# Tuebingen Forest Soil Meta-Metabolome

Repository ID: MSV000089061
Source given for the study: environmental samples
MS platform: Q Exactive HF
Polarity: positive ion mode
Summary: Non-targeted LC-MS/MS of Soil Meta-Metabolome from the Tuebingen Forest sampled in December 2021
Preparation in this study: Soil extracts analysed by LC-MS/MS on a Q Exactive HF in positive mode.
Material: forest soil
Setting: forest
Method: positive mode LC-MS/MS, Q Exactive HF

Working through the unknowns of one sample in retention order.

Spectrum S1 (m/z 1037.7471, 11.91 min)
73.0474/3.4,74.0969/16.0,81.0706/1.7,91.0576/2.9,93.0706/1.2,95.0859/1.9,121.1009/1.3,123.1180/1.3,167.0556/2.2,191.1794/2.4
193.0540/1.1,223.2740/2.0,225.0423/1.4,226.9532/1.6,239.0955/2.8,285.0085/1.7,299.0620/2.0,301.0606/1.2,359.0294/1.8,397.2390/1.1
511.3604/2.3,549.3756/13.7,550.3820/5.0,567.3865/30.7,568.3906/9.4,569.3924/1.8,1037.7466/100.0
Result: Fragments with one fitting formula: 95.0859 C7H11+, 74.0969 C4H12N+. Formula: undetermined. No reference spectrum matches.

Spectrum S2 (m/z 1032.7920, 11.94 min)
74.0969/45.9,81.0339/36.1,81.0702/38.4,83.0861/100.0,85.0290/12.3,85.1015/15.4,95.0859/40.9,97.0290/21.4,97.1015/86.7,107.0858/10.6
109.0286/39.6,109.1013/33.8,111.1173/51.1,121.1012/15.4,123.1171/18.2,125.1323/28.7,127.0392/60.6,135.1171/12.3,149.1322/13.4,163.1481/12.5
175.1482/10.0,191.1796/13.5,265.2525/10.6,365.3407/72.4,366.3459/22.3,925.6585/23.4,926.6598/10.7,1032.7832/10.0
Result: Fragments with one fitting formula: 163.1481 C12H19+, 149.1322 C11H17+, 135.1171 C10H15+, 127.0392 C6H7O3+, 125.1323 C9H17+, 123.1171 C9H15+, 111.1173 C8H15+, 109.1013 C8H13+, 109.0286 C6H5O2+, 107.0858 C8H11+, 97.1015 C7H13+, 97.0290 C5H5O2+, 95.0859 C7H11+, 85.1015 C6H13+, 83.0861 C6H11+, 81.0702 C6H9+, 81.0339 C5H5O+, 74.0969 C4H12N+. Formula: undetermined. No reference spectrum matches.

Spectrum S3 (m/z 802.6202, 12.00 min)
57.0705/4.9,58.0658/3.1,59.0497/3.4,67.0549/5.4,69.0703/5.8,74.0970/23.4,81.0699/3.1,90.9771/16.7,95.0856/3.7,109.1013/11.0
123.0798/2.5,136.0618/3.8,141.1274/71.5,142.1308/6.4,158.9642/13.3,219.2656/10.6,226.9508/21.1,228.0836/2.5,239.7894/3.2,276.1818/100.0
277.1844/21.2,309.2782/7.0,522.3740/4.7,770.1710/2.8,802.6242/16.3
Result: Fragments with one fitting formula: 141.1274 C9H17O+, 109.1013 C8H13+, 74.0970 C4H12N+, 69.0703 C5H9+. Formula: undetermined. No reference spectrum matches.

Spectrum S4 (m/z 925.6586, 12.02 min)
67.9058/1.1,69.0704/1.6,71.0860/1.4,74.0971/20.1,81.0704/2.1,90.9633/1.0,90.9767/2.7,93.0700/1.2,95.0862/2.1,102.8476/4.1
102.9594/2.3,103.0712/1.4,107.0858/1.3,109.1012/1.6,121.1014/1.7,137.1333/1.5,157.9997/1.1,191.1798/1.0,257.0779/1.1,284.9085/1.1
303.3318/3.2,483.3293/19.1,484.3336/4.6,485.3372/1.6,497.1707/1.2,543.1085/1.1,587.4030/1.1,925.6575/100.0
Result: The ion is C50H94NaO13+. This ion alone may not settle the call.

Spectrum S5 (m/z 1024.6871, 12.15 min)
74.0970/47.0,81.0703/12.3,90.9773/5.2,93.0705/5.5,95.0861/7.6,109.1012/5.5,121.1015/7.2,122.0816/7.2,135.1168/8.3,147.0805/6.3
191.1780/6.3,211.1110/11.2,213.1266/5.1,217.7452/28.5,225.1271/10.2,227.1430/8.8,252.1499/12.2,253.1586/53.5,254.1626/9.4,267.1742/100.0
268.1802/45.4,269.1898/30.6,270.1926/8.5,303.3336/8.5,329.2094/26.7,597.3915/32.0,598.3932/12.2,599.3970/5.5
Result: Fragments with one fitting formula: 135.1168 C10H15+, 122.0816 C4H12NO3+, 109.1012 C8H13+, 95.0861 C7H11+, 81.0703 C6H9+. Formula: undetermined. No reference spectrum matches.

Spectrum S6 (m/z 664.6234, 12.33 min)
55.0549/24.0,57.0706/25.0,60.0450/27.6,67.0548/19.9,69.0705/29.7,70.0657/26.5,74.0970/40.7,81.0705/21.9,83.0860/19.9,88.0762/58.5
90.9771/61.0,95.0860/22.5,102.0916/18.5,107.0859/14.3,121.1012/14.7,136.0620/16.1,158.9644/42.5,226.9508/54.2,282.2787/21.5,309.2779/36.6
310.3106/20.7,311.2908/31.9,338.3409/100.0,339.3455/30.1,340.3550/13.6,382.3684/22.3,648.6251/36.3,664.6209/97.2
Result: Best ion formula, uncertain: C42H82NO4+. Confidence 0.63.
Annotated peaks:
55.0549: C4H7+
57.0706: C4H9+
60.0450: C2H6NO+
67.0548: C5H7+
69.0705: C5H9+
70.0657: C4H8N+
74.0970: C4H12N+
81.0705: C6H9+
83.0860: C6H11+
88.0762: C4H10NO+
95.0860: C7H11+
102.0916: C5H12NO+
107.0859: C8H11+
282.2787: C18H36NO+
310.3106: C20H40NO+
382.3684: C24H48NO2+
664.6209: C42H82NO4+ (precursor)

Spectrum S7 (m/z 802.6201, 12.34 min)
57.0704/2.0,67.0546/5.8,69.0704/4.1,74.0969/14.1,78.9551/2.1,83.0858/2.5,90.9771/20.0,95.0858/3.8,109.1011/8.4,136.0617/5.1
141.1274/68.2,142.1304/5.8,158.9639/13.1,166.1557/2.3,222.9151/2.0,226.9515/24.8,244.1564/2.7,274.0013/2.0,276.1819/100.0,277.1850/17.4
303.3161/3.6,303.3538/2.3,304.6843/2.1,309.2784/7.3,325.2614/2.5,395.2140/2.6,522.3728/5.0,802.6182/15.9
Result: Fragments with one fitting formula: 141.1274 C9H17O+, 136.0617 C5H6N5+, 109.1011 C8H13+, 74.0969 C4H12N+, 67.0546 C5H7+. Formula: undetermined. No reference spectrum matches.

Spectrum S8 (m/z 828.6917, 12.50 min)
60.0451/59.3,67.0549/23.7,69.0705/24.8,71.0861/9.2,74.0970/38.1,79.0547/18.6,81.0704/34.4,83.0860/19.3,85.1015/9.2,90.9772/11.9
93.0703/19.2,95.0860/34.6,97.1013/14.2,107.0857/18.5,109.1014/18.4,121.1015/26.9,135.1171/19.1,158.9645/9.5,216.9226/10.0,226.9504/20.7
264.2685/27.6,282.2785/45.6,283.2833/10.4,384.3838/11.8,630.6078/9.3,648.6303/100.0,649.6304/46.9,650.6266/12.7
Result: Best ion formula, uncertain: C48H94NO9+. Confidence 0.58.
Annotated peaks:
67.0549: C5H7+
69.0705: C5H9+
71.0861: C5H11+
79.0547: C6H7+
81.0704: C6H9+
83.0860: C6H11+
85.1015: C6H13+
93.0703: C7H9+
95.0860: C7H11+
97.1013: C7H13+
107.0857: C8H11+
109.1014: C8H13+
135.1171: C10H15+
264.2685: C18H34N+
282.2785: C18H36NO+
384.3838: C24H50NO2+
648.6303: C42H82NO3+ loss of C6H12O6
649.6304: C46H81O+ loss of C2H13NO8

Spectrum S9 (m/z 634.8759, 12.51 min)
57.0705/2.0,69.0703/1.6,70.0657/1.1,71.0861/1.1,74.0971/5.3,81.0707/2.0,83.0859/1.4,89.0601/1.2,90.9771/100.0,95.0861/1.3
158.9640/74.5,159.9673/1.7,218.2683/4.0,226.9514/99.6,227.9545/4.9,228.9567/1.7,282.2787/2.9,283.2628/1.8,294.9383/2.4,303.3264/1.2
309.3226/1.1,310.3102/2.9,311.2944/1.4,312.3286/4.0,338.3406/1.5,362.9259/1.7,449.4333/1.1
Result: Likely inorganic or metal-containing ion. Confidence 0.80.

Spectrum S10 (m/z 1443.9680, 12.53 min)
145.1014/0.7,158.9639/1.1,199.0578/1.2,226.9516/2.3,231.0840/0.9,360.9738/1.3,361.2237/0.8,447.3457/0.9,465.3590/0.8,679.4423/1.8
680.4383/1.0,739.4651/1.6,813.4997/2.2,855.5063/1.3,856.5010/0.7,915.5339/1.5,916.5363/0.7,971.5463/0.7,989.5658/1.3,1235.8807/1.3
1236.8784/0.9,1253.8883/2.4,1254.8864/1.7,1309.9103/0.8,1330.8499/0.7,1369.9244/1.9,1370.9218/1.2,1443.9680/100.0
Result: Fragments with one fitting formula: 145.1014 C11H13+. Formula: undetermined. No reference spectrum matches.

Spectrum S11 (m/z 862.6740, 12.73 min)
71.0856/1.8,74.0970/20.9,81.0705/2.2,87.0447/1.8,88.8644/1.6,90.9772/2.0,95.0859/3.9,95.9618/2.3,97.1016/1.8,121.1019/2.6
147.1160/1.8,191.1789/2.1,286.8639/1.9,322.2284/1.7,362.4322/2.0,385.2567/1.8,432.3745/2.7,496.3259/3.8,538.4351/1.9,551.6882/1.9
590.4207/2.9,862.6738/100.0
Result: Fragments with one fitting formula: 97.1016 C7H13+, 95.0859 C7H11+, 74.0970 C4H12N+, 71.0856 C5H11+. Formula: undetermined. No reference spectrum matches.

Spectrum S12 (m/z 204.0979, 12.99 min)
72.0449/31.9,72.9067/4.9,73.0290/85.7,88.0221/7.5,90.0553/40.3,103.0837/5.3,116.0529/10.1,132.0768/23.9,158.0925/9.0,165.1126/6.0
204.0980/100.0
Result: Best ion formula, uncertain: C7H14N3O4+. Confidence 0.82.
Annotated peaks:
72.0449: C3H6NO+ loss of C4H8N2O3
73.0290: C3H5O2+ loss of C4H9N3O2
90.0553: C3H8NO2+ loss of C4H6N2O2
132.0768: C4H10N3O2+ loss of C3H4O2
158.0925: C6H12N3O2+ loss of CH2O2
204.0980: C7H14N3O4+ (precursor)

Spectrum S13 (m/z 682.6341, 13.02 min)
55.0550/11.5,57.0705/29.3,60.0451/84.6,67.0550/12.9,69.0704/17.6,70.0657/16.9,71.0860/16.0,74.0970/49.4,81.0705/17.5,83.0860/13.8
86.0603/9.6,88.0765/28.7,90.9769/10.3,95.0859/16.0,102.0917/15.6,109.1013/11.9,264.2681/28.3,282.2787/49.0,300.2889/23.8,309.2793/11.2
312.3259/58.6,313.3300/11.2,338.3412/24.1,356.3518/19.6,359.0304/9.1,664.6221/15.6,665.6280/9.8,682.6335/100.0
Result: Likely the lipid Cer 42:1;O4 (C42H83NO5, [M+H]+). Confidence 0.88.
Annotated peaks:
55.0550: C4H7+
57.0705: C4H9+
60.0451: C2H6NO+
67.0550: C5H7+
69.0704: C5H9+
70.0657: C4H8N+
71.0860: C5H11+
74.0970: C4H12N+
81.0705: C6H9+
83.0860: C6H11+
86.0603: C4H8NO+
88.0765: C4H10NO+
95.0859: C7H11+
102.0917: C5H12NO+
109.1013: C8H13+
264.2681: C18H34N+
282.2787: C18H36NO+
309.2793: C20H37O2+
312.3259: C20H42NO+
338.3412: C22H44NO+
356.3518: C22H46NO2+
682.6335: C42H84NO5+ (precursor)

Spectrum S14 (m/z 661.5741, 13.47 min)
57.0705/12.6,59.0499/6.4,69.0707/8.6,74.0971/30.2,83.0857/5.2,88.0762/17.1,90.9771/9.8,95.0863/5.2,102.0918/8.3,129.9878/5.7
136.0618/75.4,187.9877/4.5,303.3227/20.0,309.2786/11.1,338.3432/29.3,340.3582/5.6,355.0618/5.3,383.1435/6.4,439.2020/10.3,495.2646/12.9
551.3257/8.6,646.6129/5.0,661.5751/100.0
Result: The ion is C40H78NaO5+. This ion alone may not settle the call. Much of the strong signal is not assigned to this ion.

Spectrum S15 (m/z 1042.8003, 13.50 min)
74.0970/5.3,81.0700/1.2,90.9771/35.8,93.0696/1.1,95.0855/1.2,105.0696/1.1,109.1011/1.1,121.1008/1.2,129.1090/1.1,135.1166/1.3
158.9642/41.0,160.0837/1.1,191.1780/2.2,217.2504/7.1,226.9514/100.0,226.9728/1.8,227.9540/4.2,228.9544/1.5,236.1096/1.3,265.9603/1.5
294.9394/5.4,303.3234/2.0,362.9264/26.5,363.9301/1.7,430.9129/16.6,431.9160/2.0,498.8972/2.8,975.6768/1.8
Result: Probably not a sample metabolite as such: salt cluster ion, C15H11O26F6Na14+. Confidence 0.90.
